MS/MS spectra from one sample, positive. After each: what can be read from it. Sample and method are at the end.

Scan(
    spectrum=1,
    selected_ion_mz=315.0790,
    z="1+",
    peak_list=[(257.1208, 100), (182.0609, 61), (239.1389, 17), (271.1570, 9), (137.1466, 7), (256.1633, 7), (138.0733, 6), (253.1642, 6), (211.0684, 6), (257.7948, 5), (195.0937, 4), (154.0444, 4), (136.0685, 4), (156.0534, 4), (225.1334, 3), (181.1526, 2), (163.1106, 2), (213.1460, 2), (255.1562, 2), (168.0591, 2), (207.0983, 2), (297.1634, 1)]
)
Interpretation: Composition C10H16N2NaO8+; not identified further. A better scan would help confirm this. Some main peaks are unassigned, so the spectrum may be mixed. Observed at 4.0 min.

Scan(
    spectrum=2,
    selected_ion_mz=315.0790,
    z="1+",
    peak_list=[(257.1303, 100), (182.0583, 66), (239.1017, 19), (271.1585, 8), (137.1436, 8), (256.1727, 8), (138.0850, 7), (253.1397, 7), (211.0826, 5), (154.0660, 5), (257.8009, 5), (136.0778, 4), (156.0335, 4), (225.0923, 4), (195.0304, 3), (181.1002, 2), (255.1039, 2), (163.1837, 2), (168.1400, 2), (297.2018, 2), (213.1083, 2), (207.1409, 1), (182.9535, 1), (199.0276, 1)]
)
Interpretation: Composition C10H16N2NaO8+; not identified further. A better scan would help confirm this. Some main peaks are unassigned, so the spectrum may be mixed. Observed at 4.0 min.

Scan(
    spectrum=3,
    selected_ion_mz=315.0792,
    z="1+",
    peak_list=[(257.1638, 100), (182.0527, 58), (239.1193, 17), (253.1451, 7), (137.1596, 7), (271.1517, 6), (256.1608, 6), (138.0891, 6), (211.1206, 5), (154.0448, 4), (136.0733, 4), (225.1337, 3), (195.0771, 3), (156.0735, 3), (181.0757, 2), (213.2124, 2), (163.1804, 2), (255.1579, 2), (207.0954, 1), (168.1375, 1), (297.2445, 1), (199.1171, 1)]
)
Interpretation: Composition C10H16N2NaO8+; not identified further. A better scan would help confirm this. Some main peaks are unassigned, so the spectrum may be mixed. Observed at 4.0 min.

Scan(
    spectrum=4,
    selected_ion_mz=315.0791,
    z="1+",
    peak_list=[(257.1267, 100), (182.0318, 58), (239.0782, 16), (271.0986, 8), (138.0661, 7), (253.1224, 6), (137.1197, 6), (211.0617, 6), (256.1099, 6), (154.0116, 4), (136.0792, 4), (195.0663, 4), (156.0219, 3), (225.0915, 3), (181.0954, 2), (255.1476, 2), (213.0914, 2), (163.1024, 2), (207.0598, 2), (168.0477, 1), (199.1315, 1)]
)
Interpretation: Tentative composition C10H16N2NaO8+. A better scan would help confirm this. Some main peaks are unassigned, so the spectrum may be mixed. Observed at 4.0 min.

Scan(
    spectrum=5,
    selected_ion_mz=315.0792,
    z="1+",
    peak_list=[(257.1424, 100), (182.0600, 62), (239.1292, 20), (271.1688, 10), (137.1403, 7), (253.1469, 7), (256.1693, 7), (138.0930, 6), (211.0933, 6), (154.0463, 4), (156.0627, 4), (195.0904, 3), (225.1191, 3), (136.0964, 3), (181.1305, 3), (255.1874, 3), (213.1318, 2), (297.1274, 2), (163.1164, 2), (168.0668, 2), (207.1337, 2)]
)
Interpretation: Tentative composition C10H16N2NaO8+. A better scan would help confirm this. Some main peaks are unassigned, so the spectrum may be mixed. Observed at 4.0 min.

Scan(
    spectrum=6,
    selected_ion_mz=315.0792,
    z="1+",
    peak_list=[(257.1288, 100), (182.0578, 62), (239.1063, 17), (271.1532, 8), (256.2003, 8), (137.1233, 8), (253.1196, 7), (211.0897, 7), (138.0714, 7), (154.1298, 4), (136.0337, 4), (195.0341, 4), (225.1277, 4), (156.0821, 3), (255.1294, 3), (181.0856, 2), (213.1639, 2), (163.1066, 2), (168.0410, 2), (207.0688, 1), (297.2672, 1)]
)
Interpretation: Composition C10H16N2NaO8+; not identified further. A better scan would help confirm this. Some main peaks are unassigned, so the spectrum may be mixed. Observed at 4.1 min.

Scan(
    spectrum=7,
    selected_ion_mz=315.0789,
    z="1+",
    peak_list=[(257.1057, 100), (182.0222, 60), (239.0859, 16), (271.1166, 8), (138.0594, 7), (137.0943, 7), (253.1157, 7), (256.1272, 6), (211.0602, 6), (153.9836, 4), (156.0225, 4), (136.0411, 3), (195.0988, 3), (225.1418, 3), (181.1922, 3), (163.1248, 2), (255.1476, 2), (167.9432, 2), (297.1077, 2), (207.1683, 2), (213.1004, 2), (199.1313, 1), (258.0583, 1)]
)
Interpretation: Tentative composition C10H16N2NaO8+. A better scan would help confirm this. Some main peaks are unassigned, so the spectrum may be mixed. Observed at 4.1 min.

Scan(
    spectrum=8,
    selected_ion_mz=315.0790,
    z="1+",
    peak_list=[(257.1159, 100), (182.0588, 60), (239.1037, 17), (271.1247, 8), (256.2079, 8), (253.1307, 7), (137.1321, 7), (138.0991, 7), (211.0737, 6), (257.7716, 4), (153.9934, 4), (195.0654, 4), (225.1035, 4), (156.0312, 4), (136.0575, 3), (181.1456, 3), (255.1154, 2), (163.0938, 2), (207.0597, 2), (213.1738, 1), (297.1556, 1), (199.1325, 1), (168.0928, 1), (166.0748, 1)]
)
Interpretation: Tentative composition C10H16N2NaO8+. A better scan would help confirm this. Some main peaks are unassigned, so the spectrum may be mixed. Observed at 4.1 min.

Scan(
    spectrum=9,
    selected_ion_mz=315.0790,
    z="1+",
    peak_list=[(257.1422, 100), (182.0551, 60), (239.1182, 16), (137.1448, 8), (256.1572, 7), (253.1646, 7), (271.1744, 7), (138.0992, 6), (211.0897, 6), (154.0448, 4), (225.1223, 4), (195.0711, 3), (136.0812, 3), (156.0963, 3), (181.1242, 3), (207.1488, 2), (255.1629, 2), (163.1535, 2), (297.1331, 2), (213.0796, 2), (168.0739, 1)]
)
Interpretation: Composition C10H16N2NaO8+; not identified further. A better scan would help confirm this. Some main peaks are unassigned, so the spectrum may be mixed. Observed at 4.1 min.

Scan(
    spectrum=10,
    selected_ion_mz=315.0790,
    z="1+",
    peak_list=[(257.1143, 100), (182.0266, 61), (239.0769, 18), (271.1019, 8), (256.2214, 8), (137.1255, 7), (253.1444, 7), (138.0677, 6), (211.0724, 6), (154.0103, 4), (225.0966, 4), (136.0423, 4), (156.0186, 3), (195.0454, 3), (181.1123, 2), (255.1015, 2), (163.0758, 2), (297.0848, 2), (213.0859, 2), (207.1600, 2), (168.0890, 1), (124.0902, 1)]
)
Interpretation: Composition C10H16N2NaO8+; not identified further. A better scan would help confirm this. Some main peaks are unassigned, so the spectrum may be mixed. Observed at 4.1 min.

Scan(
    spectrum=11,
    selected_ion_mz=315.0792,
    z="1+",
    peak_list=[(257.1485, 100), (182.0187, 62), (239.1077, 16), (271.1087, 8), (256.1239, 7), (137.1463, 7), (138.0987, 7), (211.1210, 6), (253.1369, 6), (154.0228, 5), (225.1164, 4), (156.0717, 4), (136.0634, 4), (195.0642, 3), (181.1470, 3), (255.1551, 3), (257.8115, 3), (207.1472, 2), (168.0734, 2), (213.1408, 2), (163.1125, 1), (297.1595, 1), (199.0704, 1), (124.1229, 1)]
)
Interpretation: Tentative composition C10H16N2NaO8+. A better scan would help confirm this. Some main peaks are unassigned, so the spectrum may be mixed. Observed at 4.1 min.

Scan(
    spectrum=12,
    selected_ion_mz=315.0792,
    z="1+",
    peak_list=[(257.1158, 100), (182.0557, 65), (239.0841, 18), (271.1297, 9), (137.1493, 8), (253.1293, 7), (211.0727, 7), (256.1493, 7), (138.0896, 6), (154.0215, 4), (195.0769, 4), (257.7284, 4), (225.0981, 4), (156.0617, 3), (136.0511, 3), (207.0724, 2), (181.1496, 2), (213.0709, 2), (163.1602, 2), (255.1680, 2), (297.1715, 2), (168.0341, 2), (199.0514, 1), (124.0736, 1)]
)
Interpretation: Tentative composition C10H16N2NaO8+. A better scan would help confirm this. Some main peaks are unassigned, so the spectrum may be mixed. Observed at 4.1 min.

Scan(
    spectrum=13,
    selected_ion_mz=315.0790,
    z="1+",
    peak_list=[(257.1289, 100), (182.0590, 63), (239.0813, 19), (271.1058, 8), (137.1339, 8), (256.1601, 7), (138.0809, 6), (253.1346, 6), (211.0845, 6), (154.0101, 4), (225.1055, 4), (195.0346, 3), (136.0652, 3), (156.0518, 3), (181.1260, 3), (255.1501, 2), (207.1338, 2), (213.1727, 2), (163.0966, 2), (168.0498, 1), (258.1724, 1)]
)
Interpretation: Tentative composition C10H16N2NaO8+. A better scan would help confirm this. Some main peaks are unassigned, so the spectrum may be mixed. Observed at 4.2 min.

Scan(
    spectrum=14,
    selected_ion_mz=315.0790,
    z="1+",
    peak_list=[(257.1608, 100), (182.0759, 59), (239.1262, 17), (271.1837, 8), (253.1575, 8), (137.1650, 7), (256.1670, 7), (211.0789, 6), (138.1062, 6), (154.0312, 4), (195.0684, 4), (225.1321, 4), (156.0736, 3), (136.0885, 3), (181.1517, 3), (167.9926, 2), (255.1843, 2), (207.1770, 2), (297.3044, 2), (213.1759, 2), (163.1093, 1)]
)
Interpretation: Tentative composition C10H16N2NaO8+. A better scan would help confirm this. Some main peaks are unassigned, so the spectrum may be mixed. Observed at 4.2 min.

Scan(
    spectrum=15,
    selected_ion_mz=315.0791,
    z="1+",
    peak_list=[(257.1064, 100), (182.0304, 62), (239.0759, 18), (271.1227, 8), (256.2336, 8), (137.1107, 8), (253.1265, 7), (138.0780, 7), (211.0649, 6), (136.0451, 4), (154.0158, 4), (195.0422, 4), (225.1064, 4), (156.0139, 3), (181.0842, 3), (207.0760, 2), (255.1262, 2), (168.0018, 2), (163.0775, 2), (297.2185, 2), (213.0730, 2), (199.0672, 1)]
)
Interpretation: Composition C10H16N2NaO8+; not identified further. A better scan would help confirm this. Some main peaks are unassigned, so the spectrum may be mixed. Observed at 4.2 min.

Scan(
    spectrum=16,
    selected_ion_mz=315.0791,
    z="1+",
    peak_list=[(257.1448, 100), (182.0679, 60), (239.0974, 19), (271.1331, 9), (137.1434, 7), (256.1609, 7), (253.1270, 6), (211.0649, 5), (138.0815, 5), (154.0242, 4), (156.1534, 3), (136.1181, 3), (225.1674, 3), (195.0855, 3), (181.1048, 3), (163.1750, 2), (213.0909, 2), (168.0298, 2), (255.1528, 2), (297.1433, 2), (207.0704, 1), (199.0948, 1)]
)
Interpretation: Tentative composition C10H16N2NaO8+. A better scan would help confirm this. Some main peaks are unassigned, so the spectrum may be mixed. Observed at 4.2 min.

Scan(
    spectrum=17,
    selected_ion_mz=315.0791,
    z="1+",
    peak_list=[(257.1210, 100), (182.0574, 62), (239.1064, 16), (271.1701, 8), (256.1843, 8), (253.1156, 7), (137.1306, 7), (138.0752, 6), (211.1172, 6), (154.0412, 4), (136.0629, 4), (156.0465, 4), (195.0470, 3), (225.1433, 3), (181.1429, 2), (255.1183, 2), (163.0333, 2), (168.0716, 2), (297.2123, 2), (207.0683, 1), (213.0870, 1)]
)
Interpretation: Tentative composition C10H16N2NaO8+. A better scan would help confirm this. Some main peaks are unassigned, so the spectrum may be mixed. Observed at 4.2 min.

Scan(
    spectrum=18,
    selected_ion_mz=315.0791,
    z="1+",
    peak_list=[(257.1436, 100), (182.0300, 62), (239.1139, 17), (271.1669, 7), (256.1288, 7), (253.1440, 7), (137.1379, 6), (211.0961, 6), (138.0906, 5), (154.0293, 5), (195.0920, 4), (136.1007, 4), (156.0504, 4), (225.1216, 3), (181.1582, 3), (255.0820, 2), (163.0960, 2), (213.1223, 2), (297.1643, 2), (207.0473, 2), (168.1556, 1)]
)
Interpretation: Tentative composition C10H16N2NaO8+. A better scan would help confirm this. Some main peaks are unassigned, so the spectrum may be mixed. Observed at 4.2 min.

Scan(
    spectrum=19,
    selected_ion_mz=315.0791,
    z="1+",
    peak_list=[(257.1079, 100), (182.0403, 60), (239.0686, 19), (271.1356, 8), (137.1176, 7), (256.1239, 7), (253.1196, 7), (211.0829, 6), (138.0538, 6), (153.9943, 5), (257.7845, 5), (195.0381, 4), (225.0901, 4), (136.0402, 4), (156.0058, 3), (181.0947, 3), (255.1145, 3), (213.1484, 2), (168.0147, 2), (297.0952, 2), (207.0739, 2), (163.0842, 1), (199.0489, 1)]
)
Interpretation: Tentative composition C10H16N2NaO8+. Some main peaks are unassigned, so the spectrum may be mixed. Observed at 4.3 min.

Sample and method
Source: Homo sapiens
Mass spectrometer: LTQ Orbitrap Velos (Thermo Scientific)
Run details: material: maternal plasma
Project: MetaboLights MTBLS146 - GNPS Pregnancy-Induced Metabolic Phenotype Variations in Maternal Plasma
Tags: Homo sapiens
Accession: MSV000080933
